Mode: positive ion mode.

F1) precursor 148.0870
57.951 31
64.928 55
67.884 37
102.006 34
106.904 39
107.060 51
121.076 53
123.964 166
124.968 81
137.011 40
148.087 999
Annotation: Reads as inorganic or metal-containing ion. Confidence 0.80. Eluted at 10.0 min.

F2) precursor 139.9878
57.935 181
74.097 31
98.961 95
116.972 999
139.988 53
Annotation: Reads as inorganic or metal-containing ion. This scan alone may not settle the call. Confidence 0.78. Eluted at 10.1 min.

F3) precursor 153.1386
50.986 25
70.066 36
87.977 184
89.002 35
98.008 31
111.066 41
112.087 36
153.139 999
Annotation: Tentative composition C9H17N2+. This ion alone may not settle the call. Eluted at 10.1 min.

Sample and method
Organism: Mus musculus
Acquired on: Q Exactive
Preparation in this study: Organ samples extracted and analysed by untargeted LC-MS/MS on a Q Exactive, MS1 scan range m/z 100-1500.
Material: heart
Sex: female
Dataset: ABX 3D Mouse Plates 22-28
